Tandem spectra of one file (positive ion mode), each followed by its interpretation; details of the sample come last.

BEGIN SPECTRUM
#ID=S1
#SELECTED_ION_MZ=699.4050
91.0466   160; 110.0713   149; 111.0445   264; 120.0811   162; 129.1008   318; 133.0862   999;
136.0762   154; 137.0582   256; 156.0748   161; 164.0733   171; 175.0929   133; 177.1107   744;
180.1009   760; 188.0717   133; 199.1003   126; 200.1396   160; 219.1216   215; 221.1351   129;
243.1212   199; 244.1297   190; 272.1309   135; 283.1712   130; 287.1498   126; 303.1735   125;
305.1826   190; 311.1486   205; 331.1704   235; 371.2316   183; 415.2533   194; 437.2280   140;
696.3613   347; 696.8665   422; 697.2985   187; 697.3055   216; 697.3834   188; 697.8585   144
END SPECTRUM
Small ions: 136.0762 C8H10NO+, 133.0862 C6H13O3+, 120.0811 C8H10N+, 111.0445 C6H7O2+. Eluted at 292 s.

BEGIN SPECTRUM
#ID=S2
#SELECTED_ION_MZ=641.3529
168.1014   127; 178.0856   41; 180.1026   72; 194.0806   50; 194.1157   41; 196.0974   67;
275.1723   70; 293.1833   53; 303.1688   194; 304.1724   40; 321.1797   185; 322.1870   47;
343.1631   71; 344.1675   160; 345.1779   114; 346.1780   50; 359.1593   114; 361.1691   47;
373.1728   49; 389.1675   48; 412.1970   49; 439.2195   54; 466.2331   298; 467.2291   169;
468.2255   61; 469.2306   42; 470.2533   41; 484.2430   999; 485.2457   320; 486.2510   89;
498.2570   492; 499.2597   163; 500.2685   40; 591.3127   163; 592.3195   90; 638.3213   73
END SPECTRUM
C34H49N4O8+; most likely C17H24N2O4 as [2M+H]+. No structure assigned. This ion alone may not settle the call. Estimated probability 0.73. Eluted at 297 s.
Fragment ions: 168.1014 C9H14NO2+ | 178.0856 C10H12NO2+ | 180.1026 C10H14NO2+ | 194.0806 C10H12NO3+ | 196.0974 C10H14NO3+ | 275.1723 C11H23N4O4+ | 303.1688 C17H23N2O3+ | 321.1797 C17H25N2O4+ | 322.1870 C14H28NO7+ | 344.1675 C14H24N4O6+• | 345.1779 C14H25N4O6+ | 359.1593 C19H23N2O5+ | 373.1728 C15H25N4O7+ | 389.1675 C15H25N4O8+ | 412.1970 C20H30NO8+ | 439.2195 C20H31N4O7+ | 466.2331 C26H32N3O5+ | 467.2291 C25H31N4O5+ | 470.2533 C27H36NO6+ | 484.2430 C26H34N3O6+ | 498.2570 C27H36N3O6+

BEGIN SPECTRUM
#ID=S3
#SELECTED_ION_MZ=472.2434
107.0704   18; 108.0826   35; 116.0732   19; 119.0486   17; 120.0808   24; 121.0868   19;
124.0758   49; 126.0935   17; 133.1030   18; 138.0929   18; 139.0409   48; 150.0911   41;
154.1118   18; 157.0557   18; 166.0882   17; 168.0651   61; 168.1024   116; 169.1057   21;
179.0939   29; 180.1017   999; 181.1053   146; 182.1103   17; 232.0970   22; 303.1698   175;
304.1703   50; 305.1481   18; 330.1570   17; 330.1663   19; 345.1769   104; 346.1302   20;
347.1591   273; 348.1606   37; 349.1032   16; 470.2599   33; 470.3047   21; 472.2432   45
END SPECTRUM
Candidate ion formulas, none certain: C25H34N3O6+ 0.26. Eluted at 310 s.

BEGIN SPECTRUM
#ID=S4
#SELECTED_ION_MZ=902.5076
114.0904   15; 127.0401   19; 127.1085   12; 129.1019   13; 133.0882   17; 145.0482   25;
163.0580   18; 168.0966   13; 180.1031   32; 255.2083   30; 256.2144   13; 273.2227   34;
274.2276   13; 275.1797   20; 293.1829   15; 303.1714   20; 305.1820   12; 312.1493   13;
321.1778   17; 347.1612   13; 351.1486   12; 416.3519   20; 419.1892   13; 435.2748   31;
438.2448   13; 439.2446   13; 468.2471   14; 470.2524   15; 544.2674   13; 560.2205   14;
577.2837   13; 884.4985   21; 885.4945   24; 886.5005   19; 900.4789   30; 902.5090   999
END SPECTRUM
C45H76NO17+; most likely C45H75NO17 as [M+H]+. No structure assigned. Eluted at 297 s.

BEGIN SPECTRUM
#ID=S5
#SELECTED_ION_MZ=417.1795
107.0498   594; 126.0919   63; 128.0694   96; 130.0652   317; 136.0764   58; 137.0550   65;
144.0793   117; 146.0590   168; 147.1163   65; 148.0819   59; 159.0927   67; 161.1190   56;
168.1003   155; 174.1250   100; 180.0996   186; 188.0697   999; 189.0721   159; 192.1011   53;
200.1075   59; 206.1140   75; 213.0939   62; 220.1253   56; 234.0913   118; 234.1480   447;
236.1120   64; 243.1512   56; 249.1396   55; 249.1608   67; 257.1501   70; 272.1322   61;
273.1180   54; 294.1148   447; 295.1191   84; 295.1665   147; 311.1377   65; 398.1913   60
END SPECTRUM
C25H25N2O4+; most likely C25H24N2O4 as [M+H]+. No structure assigned. This scan alone may not settle the call. Estimated probability 0.93. Eluted at 292 s.
Fragment ions: 107.0498 C7H7O+ | 126.0919 C7H12NO+ | 130.0652 C9H8N+ | 136.0764 C8H10NO+ | 137.0550 C3H9N2O4+ | 146.0590 C9H8NO+ | 147.1163 C11H15+ | 188.0697 C11H10NO2+ | 192.1011 C11H14NO2+ | 200.1075 C13H14NO+ | 234.0913 C16H12NO+ | 249.1396 C17H17N2+ | 294.1148 C21H14N2+• | 311.1377 C18H19N2O3+

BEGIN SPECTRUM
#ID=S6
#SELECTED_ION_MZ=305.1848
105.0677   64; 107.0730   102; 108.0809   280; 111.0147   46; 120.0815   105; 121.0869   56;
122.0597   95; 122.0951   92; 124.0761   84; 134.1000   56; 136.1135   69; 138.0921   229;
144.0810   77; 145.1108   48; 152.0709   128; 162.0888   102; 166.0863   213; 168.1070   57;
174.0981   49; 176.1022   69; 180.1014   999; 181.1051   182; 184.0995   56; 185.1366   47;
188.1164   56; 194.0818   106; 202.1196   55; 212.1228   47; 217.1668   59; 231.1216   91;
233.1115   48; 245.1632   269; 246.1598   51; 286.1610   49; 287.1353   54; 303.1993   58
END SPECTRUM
Tentative composition C17H25N2O3+. Estimated probability 0.80. Eluted at 303 s.
Fragment ions: 107.0730 C7H9N+• | 108.0809 C7H10N+ | 120.0815 C8H10N+ | 122.0597 C7H8NO+ | 124.0761 C7H10NO+ | 138.0921 C8H12NO+ | 144.0810 C10H10N+ | 152.0709 C8H10NO2+ | 166.0863 C9H12NO2+ | 180.1014 C10H14NO2+ | 194.0818 C10H12NO3+

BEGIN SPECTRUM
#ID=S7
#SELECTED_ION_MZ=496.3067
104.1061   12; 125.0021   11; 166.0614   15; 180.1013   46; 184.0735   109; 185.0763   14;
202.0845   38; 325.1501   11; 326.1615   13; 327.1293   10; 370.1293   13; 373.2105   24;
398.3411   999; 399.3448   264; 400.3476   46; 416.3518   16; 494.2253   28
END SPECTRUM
Tentative composition C27H46NO5S+. Estimated probability 0.52. Eluted at 306 s.
Fragment ions: 180.1013 C10H14NO2+ | 184.0735 C9H12O4+• | 398.3411 C27H44NO+

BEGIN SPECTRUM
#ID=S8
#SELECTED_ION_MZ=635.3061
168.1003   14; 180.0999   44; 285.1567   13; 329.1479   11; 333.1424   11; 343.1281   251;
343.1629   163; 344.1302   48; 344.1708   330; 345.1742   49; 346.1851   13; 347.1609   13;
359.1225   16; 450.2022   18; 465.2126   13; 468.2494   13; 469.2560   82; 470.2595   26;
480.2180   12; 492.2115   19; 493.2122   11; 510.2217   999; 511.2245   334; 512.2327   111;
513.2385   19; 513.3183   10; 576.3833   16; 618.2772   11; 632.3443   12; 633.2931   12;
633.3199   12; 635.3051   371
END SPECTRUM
C34H43N4O8+; most likely C34H42N4O8 as [M+H]+. No structure assigned. Likely class: Tetrapyrroles and derivatives. This scan alone may not settle the call. Estimated probability 0.90. Eluted at 302 s.
Fragment ions: 343.1281 C18H19N2O5+ | 344.1708 C16H26NO7+ | 510.2217 C27H32N3O7+ | 512.2327 C31H32N2O5+• | 635.3051 precursor

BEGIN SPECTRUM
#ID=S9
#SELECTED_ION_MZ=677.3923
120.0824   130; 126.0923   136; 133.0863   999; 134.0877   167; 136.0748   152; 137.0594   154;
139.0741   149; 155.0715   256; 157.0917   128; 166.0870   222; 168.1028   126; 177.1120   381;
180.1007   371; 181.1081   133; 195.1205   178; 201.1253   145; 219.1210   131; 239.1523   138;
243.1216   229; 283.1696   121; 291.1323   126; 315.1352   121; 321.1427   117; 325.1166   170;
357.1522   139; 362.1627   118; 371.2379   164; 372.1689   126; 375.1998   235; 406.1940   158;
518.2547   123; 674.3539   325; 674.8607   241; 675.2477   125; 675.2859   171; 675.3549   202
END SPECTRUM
Small ions: 168.1028 C9H14NO2+, 166.0870 C9H12NO2+, 133.0863 C6H13O3+. Eluted at 289 s.

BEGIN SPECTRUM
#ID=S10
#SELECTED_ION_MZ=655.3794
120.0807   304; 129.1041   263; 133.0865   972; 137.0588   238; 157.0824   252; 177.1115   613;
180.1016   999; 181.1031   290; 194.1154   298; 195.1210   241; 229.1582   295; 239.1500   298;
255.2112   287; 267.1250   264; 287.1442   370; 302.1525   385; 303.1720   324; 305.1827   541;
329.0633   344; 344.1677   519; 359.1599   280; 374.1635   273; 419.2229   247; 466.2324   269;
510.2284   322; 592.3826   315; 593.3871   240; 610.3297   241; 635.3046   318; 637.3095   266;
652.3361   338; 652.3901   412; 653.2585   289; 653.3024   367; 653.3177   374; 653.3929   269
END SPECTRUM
Small ions: 133.0865 C6H13O3+, 120.0807 C8H10N+. Eluted at 287 s.

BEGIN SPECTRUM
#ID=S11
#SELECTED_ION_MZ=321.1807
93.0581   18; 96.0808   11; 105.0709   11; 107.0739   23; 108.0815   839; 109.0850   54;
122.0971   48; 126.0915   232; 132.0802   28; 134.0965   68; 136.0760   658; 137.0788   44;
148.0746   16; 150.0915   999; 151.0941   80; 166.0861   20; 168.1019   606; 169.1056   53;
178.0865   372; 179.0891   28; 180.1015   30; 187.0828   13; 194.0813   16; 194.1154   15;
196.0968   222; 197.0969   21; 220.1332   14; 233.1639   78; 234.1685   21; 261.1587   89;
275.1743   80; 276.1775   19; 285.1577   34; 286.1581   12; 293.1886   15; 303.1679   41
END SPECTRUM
C17H25N2O4+; most likely C17H24N2O4 as [M+H]+. No structure assigned. Estimated probability 0.90. Eluted at 295 s.
Fragment ions: 108.0815 C7H10N+ | 122.0971 C8H12N+ | 126.0915 C7H12NO+ | 134.0965 C9H12N+ | 136.0760 C8H10NO+ | 150.0915 C9H12NO+ | 168.1019 C9H14NO2+ | 178.0865 C10H12NO2+ | 196.0968 C10H14NO3+ | 233.1639 C14H21N2O+ | 261.1587 C15H21N2O2+ | 275.1743 C16H23N2O2+

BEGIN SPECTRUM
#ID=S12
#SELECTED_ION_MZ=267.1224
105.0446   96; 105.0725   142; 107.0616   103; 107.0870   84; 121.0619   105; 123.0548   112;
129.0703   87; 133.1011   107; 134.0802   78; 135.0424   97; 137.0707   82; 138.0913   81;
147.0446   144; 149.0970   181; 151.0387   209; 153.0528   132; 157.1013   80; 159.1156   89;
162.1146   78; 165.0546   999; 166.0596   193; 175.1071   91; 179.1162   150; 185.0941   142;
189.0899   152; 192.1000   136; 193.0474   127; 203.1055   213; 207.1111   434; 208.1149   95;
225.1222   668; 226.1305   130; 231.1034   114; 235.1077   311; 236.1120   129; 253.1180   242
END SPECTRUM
Tentative composition C14H19O5+. Some main peaks are unassigned, so the spectrum may be mixed. Eluted at 289 s.

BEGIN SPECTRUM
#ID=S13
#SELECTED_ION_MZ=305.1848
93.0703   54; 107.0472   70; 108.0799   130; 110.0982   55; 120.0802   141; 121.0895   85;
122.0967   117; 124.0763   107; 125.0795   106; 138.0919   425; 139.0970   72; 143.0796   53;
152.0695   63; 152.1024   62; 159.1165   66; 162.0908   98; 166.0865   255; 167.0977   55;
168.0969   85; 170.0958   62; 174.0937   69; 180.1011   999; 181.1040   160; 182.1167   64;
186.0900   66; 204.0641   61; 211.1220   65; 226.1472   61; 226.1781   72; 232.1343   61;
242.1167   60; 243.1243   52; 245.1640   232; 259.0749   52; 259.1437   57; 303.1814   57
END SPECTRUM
Tentative composition C17H25N2O3+. Estimated probability 0.57. Eluted at 305 s.
Fragment ions: 93.0703 C7H9+ | 108.0799 C7H10N+ | 120.0802 C8H10N+ | 122.0967 C8H12N+ | 124.0763 C7H10NO+ | 138.0919 C8H12NO+ | 159.1165 C12H15+ | 162.0908 C10H12NO+ | 166.0865 C9H12NO2+ | 170.0958 C12H12N+ | 180.1011 C10H14NO2+ | 182.1167 C10H16NO2+ | 211.1220 C14H15N2+ | 232.1343 C14H18NO2+ | 242.1167 C15H16NO2+ | 245.1640 C15H21N2O+ | 259.1437 C15H19N2O2+

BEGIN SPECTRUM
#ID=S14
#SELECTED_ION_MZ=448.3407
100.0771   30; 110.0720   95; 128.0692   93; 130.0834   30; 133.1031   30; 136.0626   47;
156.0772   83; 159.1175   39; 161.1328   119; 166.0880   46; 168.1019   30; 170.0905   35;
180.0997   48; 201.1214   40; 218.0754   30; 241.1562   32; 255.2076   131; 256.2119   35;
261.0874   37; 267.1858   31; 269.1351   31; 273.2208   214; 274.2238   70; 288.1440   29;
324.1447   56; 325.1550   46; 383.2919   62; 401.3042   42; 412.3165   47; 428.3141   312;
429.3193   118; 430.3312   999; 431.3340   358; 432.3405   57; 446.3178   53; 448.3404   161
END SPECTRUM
Composition C27H46NO4+; not identified further. Likely class: Steroids and steroid derivatives. This scan alone may not settle the call. Estimated probability 0.98. Eluted at 308 s.
Fragment ions: 161.1328 C12H17+ | 273.2208 C19H29O+ | 401.3042 C26H41O3+ | 430.3312 C27H44NO3+ | 448.3404 precursor

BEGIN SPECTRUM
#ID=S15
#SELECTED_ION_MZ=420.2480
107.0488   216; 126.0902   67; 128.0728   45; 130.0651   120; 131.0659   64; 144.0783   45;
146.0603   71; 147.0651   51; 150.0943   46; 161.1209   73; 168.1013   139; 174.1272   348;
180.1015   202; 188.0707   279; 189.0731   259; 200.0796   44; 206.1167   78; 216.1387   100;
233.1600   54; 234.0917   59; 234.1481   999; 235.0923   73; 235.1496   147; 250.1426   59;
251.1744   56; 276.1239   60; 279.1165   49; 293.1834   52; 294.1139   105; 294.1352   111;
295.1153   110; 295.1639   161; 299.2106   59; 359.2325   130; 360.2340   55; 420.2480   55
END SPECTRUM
Tentative composition C22H34N3O5+. This scan alone may not settle the call. Estimated probability 0.75. Eluted at 291 s.
Fragment ions: 107.0488 C7H7O+ | 130.0651 C9H8N+ | 146.0603 C9H8NO+ | 147.0651 C6H11O4+ | 168.1013 C9H14NO2+ | 174.1272 C12H16N+ | 180.1015 C10H14NO2+ | 188.0707 C11H10NO2+ | 206.1167 C12H16NO2+ | 216.1387 C14H18NO+ | 234.1481 C14H20NO2+ | 250.1426 C14H20NO3+ | 251.1744 C14H23N2O2+ | 276.1239 C15H18NO4+ | 294.1352 C15H20NO5+ | 295.1153 C13H17N3O5+• | 295.1639 C15H23N2O4+ | 299.2106 C19H27N2O+ | 359.2325 C21H31N2O3+ | 420.2480 precursor

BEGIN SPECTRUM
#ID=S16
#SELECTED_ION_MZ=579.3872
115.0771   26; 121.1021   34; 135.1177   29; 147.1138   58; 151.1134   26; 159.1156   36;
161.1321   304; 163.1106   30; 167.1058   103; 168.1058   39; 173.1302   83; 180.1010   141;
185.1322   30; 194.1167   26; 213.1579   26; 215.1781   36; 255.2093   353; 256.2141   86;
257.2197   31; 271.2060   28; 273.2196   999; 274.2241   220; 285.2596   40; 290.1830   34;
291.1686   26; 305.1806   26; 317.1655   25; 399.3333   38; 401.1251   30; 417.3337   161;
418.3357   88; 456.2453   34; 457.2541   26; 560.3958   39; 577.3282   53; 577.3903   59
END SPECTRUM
Neutral losses: C6H10O5 to 417.3337. Small ions: 161.1321 C12H17+. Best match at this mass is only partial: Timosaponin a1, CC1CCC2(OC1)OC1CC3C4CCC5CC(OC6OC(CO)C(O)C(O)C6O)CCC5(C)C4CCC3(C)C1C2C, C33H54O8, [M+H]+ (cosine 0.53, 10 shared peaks). Eluted at 302 s.

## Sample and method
Sample origin: Homo sapiens
Mass spectrometer: maXis
Material: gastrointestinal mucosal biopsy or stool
Method: aqueous extract, maXis
Data set: Human dataset
